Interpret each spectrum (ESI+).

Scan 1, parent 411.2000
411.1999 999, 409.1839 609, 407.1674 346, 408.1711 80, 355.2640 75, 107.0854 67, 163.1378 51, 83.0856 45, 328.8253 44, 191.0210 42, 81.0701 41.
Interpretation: Fragments with one fitting formula: 107.0854 C8H11+, 83.0856 C6H11+, 81.0701 C6H9+. Formula: undetermined. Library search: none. Elutes at 5.1 min.

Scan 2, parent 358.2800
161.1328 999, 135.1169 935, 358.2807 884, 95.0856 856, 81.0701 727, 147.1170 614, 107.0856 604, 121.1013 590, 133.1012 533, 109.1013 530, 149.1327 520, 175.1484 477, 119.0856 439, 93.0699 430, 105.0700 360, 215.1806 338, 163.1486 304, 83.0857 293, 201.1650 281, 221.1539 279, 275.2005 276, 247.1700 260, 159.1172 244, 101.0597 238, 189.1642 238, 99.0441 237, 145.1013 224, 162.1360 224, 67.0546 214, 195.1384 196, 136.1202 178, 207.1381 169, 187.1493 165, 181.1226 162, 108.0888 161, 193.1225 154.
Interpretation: Fragments with one fitting formula: 149.1327 C11H17+, 147.1170 C11H15+, 145.1013 C11H13+, 135.1169 C10H15+, 133.1012 C10H13+, 121.1013 C9H13+, 119.0856 C9H11+, 109.1013 C8H13+, 107.0856 C8H11+, 105.0700 C8H9+, 101.0597 C5H9O2+, 99.0441 C5H7O2+, 95.0856 C7H11+, 93.0699 C7H9+, 83.0857 C6H11+, 81.0701 C6H9+, 67.0546 C5H7+. Formula: undetermined. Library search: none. Elutes at 5.1 min.

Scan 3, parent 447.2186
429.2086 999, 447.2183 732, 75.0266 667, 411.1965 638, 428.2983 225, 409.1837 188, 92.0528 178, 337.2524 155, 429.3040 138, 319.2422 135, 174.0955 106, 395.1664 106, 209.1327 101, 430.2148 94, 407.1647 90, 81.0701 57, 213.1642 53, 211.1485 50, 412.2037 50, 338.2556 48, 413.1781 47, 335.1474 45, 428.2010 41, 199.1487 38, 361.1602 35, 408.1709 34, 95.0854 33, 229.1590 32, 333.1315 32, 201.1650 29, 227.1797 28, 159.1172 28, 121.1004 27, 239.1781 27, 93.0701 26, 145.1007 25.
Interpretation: Mass differences fit H2O to 429.2086. Fragments with one fitting formula: 81.0701 C6H9+. Formula: undetermined. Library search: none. Elutes at 5.1 min.

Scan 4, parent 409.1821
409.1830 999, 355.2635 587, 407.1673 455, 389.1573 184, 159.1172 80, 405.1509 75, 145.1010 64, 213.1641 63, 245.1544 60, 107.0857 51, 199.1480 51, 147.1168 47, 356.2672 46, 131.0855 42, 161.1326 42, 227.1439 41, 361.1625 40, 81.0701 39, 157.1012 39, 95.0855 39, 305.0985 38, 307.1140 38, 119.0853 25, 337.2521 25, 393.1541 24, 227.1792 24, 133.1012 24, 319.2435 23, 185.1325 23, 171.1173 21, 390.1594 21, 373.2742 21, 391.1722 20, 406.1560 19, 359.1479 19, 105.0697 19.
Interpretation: Fragments with one fitting formula: 161.1326 C12H17+, 159.1172 C12H15+, 157.1012 C12H13+, 147.1168 C11H15+, 145.1010 C11H13+, 131.0855 C10H11+, 107.0857 C8H11+, 95.0855 C7H11+, 81.0701 C6H9+. Formula: undetermined. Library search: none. Elutes at 5.0 min.

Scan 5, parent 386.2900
386.2903 999 precursor, 95.0856 678 C7H11+, 109.1013 620 C8H13+, 105.0699 442 C8H9+, 183.1742 227 C12H23O+, 83.0856 226 C6H11+, 81.0702 210 C6H9+, 165.1642 202 C12H21+, 85.0286 171 C4H5O2+, 60.0813 141 C3H10N+, 67.0547 125 C5H7+, 123.1169 114 C9H15+, 97.1013 75 C7H13+, 327.2171 35 C18H31O5+ (loss of C3H9N), 144.1022 30 C7H14NO2+, 55.0547 29 C4H7+, 126.0216 23, 69.0701 22, 184.1774 20, 235.1471 17, 331.8807 16, 143.9774 15, 102.1366 15, 66.9837 14, 84.0582 14.
Interpretation: Tentatively the lipid CAR 14:1;O (C21H39NO5, [M+H]+). (p = 0.52). Elutes at 5.1 min.

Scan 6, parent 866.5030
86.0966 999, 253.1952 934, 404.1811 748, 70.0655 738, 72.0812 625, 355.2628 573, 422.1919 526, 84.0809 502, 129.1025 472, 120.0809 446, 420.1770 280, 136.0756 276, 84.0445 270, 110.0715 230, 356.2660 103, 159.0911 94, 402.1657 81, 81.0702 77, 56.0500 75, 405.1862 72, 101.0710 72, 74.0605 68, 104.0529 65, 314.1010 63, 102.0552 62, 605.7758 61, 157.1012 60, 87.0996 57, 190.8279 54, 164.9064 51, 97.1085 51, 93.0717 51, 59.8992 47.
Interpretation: Fragments with one fitting formula: 157.1012 C12H13+, 136.0756 C8H10NO+, 120.0809 C8H10N+, 110.0715 C5H8N3+, 102.0552 C4H8NO2+, 101.0710 C4H9N2O+, 86.0966 C5H12N+, 84.0809 C5H10N+, 84.0445 C4H6NO+, 81.0702 C6H9+, 74.0605 C3H8NO+, 72.0812 C4H10N+, 70.0655 C4H8N+, 56.0500 C3H6N+. Possible markers: 136.0756 (tyrosine immonium), 120.0809 (phenylalanine immonium), 110.0715 (histidine immonium). Formula: undetermined. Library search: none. Elutes at 5.0 min.

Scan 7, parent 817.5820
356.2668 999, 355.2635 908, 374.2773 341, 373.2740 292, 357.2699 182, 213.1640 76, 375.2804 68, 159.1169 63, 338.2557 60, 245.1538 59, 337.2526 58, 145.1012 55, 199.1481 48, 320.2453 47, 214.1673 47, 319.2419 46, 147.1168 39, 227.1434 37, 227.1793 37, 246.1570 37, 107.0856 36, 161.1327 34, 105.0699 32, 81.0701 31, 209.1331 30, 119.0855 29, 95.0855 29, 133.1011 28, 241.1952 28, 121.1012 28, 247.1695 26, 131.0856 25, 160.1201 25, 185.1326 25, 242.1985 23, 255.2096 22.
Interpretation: Ion formula C48H81O10+; adduct and structure open. Much of the strong signal is not assigned to this ion. Elutes at 5.0 min.

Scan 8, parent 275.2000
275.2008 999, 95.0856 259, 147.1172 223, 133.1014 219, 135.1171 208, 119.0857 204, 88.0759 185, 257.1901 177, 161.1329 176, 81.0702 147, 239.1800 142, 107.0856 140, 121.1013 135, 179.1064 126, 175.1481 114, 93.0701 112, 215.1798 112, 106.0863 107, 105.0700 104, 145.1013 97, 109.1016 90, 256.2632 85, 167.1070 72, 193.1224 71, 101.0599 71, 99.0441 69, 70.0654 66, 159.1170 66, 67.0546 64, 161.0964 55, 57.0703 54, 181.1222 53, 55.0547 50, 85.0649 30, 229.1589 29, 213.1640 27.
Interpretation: Mass differences fit H2O to 257.1901, 2 H2O to 239.1800, C2H6O to 229.1589, C2H4O2 to 215.1798. Fragments with one fitting formula: 161.1329 C12H17+, 159.1170 C12H15+, 147.1172 C11H15+, 145.1013 C11H13+, 135.1171 C10H15+, 133.1014 C10H13+, 121.1013 C9H13+, 119.0857 C9H11+, 109.1016 C8H13+, 107.0856 C8H11+, 105.0700 C8H9+, 101.0599 C5H9O2+, 99.0441 C5H7O2+, 95.0856 C7H11+, 93.0701 C7H9+, 85.0649 C5H9O+, 81.0702 C6H9+, 70.0654 C4H8N+, 67.0546 C5H7+, 57.0703 C4H9+, 55.0547 C4H7+. Possible markers: 70.0654 (proline immonium). Formula: undetermined. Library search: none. Elutes at 5.1 min.

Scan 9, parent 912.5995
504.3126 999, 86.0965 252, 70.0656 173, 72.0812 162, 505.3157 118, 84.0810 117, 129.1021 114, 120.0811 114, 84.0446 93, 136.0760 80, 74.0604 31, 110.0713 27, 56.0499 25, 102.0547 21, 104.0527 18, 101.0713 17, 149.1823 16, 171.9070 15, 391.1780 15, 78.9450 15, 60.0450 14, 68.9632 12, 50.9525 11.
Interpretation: Fragments with one fitting formula: 136.0760 C8H10NO+, 120.0811 C8H10N+, 86.0965 C5H12N+, 84.0810 C5H10N+, 84.0446 C4H6NO+, 72.0812 C4H10N+, 70.0656 C4H8N+. Possible markers: 86.0965 (leucine or isoleucine immonium), 70.0656 (proline immonium). Formula: undetermined. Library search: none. Elutes at 5.1 min.

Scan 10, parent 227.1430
224.1248 999, 227.1440 939 precursor, 157.1014 439 C12H13+ (loss of C4H6O), 185.1328 340 C14H17+ (loss of C2H2O), 209.1328 327 C16H17+ (loss of H2O), 171.1169 326 C13H15+ (loss of C3H4O), 107.0857 324 C8H11+, 215.1198 308, 145.1014 305 C11H13+ (loss of C5H6O), 170.0779 305, 183.1172 277 C14H15+ (loss of C2H4O), 81.0701 259 C6H9+, 119.0857 254 C9H11+, 199.1483 248 C15H19+ (loss of CO), 105.0700 243 C8H9+, 95.0856 211 C7H11+, 56.9653 209, 206.1142 205, 143.0858 194 C11H11+ (loss of C5H8O), 133.1012 180 C10H13+ (loss of C6H6O), 196.0934 173, 91.0544 169 C7H7+, 159.1171 165 C12H15+ (loss of C4H4O), 131.0855 158 C10H11+ (loss of C6H8O), 183.0857 149, 93.0699 138 C7H9+, 169.0700 134, 67.0546 123 C5H7+, 185.0969 120 C13H13O+ (loss of C3H6), 79.0545 104 C6H7+, 190.0930 104, 121.1013 99 C9H13+, 161.0726 97, 177.0857 97, 176.0773 84, 109.1014 83 C8H13+.
Interpretation: Ion formula C16H19O+; adduct and structure open. (p = 0.96). Elutes at 5.0 min.

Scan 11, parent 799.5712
355.2638 999 C24H35O2+, 373.2744 305 C24H37O3+, 356.2671 112, 213.1642 67 C16H21+, 337.2524 59 C24H33O+, 245.1538 50 C16H21O2+, 319.2424 47 C24H31+, 159.1171 45 C12H15+, 227.1795 39, 145.1012 37, 374.2776 36, 199.1484 36, 227.1436 33, 147.1170 32, 107.0857 32, 241.1950 29, 86.0966 27, 209.1331 26, 105.0699 25, 133.1014 24, 81.0701 24, 119.0858 24, 247.1698 24, 185.1325 22, 95.0856 21, 161.1326 20, 259.1696 19, 261.1848 19, 273.1846 17, 211.1482 17, 215.1798 17, 131.0858 16, 201.1636 16, 109.1013 16, 70.0655 16, 121.1013 15.
Interpretation: Ion formula probably C48H79O9+. This ion alone may not settle the call. (p = 0.87). Elutes at 5.1 min.

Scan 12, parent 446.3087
75.0266 999 C3H7S+, 429.2082 480, 428.2988 383 C27H42NOS+ (loss of H2O), 411.1979 361, 92.0529 312 C3H10NS+, 337.2530 234 C24H33O+, 319.2428 188 C24H31+, 174.0948 138 C8H16NOS+, 409.1827 121, 213.1642 121 C16H21+, 209.1331 104 C16H17+, 227.1793 86 C17H23+, 81.0701 83 C6H9+, 446.3094 77 precursor, 185.1330 76 C14H17+, 428.2071 63, 105.0703 45 C8H9+, 227.1434 45 C16H19O+, 429.3011 42, 199.1481 42 C15H19+, 407.1678 36, 107.0859 35, 95.0853 33, 211.1487 32, 241.1955 31, 109.1014 31, 131.0860 30, 389.1590 30, 145.1013 30, 157.1022 30, 427.2034 29, 171.1169 28, 335.1465 28, 159.1171 27, 133.1015 26, 119.0855 25.
Interpretation: Tentatively CSCCNC(=O)CCC(C)C1CCC2C3C(O)CC4CC(O)CCC4(C)C3CC(O)C12C (C27H47NO4S, [M+H-2H2O]+). (p = 0.66). Elutes at 5.1 min.
Possible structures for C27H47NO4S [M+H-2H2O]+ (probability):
- CSCCNC(=O)CCC(C)C1CCC2C3C(O)CC4CC(O)CCC4(C)C3CC(O)C12C: 66%
- none of these: 34%

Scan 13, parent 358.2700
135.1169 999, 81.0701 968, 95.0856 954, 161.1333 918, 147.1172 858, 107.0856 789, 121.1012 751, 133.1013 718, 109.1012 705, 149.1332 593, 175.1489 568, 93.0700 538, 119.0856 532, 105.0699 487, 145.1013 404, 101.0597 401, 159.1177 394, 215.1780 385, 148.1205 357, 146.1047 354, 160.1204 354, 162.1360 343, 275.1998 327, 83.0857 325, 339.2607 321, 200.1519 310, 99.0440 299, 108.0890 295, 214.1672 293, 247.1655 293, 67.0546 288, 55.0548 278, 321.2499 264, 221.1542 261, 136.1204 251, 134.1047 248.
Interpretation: Formula candidates: C18H36N3O4+, score 0.53. The first would be C18H35N3O4 as [M+H]+. If C18H36N3O4+: peaks explained: 247.1655 C11H23N2O4+, 175.1489 C13H19+, 161.1333 C12H17+, 159.1177 C12H15+, 149.1332 C11H17+, 147.1172 C11H15+, 145.1013 C11H13+, 135.1169 C10H15+, 133.1013 C10H13+, 121.1012 C9H13+, 119.0856 C9H11+, 109.1012 C8H13+, 107.0856 C8H11+, 105.0699 C8H9+, 101.0597 C5H9O2+, 99.0440 C5H7O2+, 95.0856 C7H11+, 93.0700 C7H9+, 83.0857 C6H11+, 81.0701 C6H9+, 67.0546 C5H7+, 55.0548 C4H7+. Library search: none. Elutes at 5.0 min.

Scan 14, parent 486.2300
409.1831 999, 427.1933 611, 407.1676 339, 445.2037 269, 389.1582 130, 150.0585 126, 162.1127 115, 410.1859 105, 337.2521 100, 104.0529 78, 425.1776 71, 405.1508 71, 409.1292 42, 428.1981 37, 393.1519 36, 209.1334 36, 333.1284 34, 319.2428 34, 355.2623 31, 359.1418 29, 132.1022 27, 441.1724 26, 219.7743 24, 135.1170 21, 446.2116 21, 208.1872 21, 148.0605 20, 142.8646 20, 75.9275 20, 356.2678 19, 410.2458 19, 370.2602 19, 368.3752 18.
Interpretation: Fragments with one fitting formula: 162.1127 C7H16NO3+. Formula candidates: C27H36NO5S+, score 0.21. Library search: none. Elutes at 5.0 min.

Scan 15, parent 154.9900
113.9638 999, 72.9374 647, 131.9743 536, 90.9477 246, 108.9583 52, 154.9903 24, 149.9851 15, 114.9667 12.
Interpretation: Likely inorganic or metal-containing ion. (p = 0.80). Elutes at 5.1 min.

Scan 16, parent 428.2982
75.0266 999 C3H7S+, 428.2988 304 precursor, 337.2521 230 C24H33O+ (loss of C3H9NS), 92.0529 224 C3H10NS+, 319.2417 146 C24H31+, 174.0945 109 C8H16NOS+, 213.1642 103 C16H21+, 227.1799 95 C17H23+, 209.1324 91 C16H17+, 227.1431 86 C16H19O+, 145.1016 68 C11H13+, 107.0856 66 C8H11+, 295.2419 60 C22H31+, 409.1843 59, 148.0042 57, 159.1168 57 C12H15+, 135.1167 55 C10H15+, 199.1485 55 C15H19+, 411.1985 52, 81.0701 32, 105.0699 30, 185.1324 30, 241.1952 30, 211.1490 29, 131.0854 28, 147.1172 28, 121.1016 27, 119.0856 26, 356.2671 25, 171.1174 24, 173.1325 24, 133.1016 23, 95.0855 22, 241.1591 21, 225.1637 21, 109.1011 20.
Interpretation: Ion formula probably C27H42NOS+. (p = 0.51). Elutes at 5.1 min.
Possible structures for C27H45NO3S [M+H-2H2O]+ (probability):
- CSCCNC(=O)CCC(C)C1CCC2C3C=CC4CC(O)CCC4(C)C3CC(O)C12C (in silico): 19%
- none of these: 81%

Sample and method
Sample origin: Mus musculus
Acquired on: Q Exactive
This injection: material: ileum; extract: methanol-water (1:1); method: reverse phase C18, positive ESI, Q Exactive
Title: ABX 3D Mouse Plates 1-16
